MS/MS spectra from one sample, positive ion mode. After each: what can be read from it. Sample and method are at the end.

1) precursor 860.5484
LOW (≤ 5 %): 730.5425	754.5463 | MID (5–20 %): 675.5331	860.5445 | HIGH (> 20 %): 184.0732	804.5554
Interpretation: Likely the lipid PS 42:8 (C48H78NO10P, [M+H]+). RT = 329 s.
Peak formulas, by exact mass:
  184.0732: C5H15NO4P+
  804.5554: C46H79NO8P+ (loss of C2O2)
  860.5445: precursor

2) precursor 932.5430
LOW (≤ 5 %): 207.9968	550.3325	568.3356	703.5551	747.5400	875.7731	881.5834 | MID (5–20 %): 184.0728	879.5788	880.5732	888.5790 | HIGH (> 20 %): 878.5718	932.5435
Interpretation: Composition C52H80NNaO10P+; not identified further. This ion alone may not settle the call. RT = 327 s

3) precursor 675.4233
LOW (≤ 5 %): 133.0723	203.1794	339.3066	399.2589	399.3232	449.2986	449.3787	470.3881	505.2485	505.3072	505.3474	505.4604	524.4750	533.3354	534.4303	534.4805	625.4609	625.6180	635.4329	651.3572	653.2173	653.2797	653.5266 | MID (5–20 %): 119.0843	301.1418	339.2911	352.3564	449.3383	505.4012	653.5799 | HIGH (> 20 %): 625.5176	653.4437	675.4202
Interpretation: Ion formula probably C40H60NaO7+. This ion alone may not settle the call. Much of the strong signal is not assigned to this ion. RT = 323 s

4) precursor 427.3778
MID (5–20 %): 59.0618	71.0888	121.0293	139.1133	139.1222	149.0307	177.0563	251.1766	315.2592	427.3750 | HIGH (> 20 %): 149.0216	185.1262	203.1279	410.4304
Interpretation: Composition C26H51O4+; not identified further. This scan alone may not settle the call. Much of the strong signal is not assigned to this ion. RT = 327 s

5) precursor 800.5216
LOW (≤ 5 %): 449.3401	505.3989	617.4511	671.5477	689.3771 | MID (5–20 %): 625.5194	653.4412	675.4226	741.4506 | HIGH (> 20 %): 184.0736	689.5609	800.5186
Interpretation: Ion formula probably C44H76NNaO8P+. This ion alone may not settle the call. RT = 324 s

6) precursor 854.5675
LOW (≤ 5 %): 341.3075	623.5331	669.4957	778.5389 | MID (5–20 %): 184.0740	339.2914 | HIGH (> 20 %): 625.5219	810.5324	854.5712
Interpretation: Ion formula probably C50H81NO8P+. This scan alone may not settle the call. RT = 330 s.
Peak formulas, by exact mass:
  184.0740: C5H15NO4P+
  339.2914: C21H39O3+
  854.5712: precursor

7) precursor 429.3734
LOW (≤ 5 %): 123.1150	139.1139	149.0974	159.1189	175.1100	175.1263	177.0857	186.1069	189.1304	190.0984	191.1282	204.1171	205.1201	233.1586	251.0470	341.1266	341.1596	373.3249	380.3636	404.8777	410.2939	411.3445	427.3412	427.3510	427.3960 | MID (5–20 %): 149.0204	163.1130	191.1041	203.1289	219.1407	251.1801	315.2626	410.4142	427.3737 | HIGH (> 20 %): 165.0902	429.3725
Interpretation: Ion formula probably C29H49O2+. RT = 327 s

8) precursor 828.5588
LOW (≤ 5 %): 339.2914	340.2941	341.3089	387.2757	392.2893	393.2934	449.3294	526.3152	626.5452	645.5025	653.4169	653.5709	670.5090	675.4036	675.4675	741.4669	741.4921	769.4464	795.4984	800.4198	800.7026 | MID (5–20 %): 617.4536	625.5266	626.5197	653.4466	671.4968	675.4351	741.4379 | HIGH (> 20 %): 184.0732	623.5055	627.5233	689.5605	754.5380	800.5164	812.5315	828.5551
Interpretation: Ion formula probably C48H79NO8P+. This scan alone may not settle the call. RT = 324 s

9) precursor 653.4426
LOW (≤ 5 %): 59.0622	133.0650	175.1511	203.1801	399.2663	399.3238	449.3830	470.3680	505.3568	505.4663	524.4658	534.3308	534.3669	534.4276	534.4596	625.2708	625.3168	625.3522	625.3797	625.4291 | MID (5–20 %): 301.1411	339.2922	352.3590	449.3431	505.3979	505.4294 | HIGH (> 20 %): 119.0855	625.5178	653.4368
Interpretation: Ion formula probably C40H61O7+. This ion alone may not settle the call. RT = 323 s

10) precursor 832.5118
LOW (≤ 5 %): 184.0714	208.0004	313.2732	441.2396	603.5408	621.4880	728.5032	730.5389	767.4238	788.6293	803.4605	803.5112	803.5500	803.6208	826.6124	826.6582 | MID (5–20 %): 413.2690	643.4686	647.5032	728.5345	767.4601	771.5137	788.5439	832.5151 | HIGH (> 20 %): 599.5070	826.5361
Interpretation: Likely the lipid PS 38:5 (C44H76NO10P, [M+Na]+). This ion alone may not settle the call. RT = 326 s

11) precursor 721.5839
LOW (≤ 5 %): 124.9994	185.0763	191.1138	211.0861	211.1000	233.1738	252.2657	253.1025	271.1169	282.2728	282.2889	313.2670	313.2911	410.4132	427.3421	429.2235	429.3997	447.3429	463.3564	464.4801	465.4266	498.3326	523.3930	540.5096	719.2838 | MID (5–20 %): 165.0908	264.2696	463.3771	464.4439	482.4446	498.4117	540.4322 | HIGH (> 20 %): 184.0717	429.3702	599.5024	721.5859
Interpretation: Ion formula probably C39H82N2O7P+. RT = 328 s

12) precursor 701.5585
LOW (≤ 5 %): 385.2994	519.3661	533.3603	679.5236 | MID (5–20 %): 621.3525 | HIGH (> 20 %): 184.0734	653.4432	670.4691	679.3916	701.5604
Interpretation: Composition C39H78N2O6P+; not identified further. Much of the strong signal is not assigned to this ion. RT = 320 s

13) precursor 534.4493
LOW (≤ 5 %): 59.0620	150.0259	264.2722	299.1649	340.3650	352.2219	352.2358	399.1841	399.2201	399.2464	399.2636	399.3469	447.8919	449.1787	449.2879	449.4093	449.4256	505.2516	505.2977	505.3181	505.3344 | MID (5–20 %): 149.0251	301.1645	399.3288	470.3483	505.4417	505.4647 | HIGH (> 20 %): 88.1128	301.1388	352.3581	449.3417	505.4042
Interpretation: Ion formula probably C33H60NO4+. This scan alone may not settle the call. Much of the strong signal is not assigned to this ion. RT = 323 s

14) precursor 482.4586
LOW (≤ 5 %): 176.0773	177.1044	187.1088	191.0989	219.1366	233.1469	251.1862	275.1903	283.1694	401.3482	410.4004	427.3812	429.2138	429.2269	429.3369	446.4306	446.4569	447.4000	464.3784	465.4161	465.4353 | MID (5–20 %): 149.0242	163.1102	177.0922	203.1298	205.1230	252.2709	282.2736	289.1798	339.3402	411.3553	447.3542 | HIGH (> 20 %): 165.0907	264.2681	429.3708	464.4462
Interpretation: Composition C30H60NO3+; not identified further. Likely class: Sphingolipids. RT = 328 s.
Peak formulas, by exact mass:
  165.0907: C10H13O2+
  264.2681: C18H34N+
  464.4462: C30H58NO2+ (loss of H2O)

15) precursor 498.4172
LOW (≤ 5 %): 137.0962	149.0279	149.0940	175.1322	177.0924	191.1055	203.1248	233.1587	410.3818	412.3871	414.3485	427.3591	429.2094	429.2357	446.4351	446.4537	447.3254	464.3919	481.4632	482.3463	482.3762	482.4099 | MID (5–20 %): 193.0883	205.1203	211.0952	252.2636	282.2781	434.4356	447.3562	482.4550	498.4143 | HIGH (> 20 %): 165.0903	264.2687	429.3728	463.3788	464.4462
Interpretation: Composition C29H56NO5+; not identified further. This scan alone may not settle the call. RT = 328 s.
Peak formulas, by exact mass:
  165.0903: C10H13O2+
  177.0924: C11H13O2+
  211.0952: C11H15O4+
  264.2687: C18H34N+
  282.2781: C18H36NO+
  427.3591: C29H47O2+ (loss of H9NO3)
  463.3788: C29H51O4+ (loss of H2O + NH3)
  498.4143: precursor

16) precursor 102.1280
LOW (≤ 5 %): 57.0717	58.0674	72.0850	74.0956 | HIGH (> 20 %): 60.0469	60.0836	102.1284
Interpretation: Ion formula probably C6H16N+. Much of the strong signal is not assigned to this ion. RT = 324 s

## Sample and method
Run details: run type: pooled QC
Project: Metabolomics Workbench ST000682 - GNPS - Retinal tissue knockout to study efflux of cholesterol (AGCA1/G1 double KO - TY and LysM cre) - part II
Tags: Metabolomics Workbench, ST000682, MS analysis
